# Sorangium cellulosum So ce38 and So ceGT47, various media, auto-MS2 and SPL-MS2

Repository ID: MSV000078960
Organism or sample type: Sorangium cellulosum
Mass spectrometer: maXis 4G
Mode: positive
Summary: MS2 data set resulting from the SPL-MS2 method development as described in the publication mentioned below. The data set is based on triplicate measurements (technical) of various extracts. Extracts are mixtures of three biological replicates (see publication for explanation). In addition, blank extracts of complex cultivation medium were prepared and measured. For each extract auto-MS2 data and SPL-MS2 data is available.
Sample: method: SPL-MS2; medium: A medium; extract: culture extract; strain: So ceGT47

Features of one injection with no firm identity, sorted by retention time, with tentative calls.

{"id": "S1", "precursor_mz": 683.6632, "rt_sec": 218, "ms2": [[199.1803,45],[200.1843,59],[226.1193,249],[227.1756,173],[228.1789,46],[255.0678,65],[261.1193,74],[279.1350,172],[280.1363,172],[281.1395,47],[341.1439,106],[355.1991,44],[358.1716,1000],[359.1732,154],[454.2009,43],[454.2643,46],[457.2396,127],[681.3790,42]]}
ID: Formula candidates: C42H87N2O4+ 0.60. If C42H87N2O4+: fragments: 227.1756 C12H23N2O2+, 199.1803 C11H23N2O+.

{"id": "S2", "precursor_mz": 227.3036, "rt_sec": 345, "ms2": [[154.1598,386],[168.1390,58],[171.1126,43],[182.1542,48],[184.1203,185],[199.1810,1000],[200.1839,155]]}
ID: No annotation.

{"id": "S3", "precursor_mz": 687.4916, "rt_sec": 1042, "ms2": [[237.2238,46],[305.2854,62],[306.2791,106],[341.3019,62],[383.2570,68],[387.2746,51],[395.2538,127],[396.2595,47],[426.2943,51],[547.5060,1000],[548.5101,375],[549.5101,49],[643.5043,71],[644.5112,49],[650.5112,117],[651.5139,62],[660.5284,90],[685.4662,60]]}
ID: Formula candidates: C40H67N2O7+ 0.08.
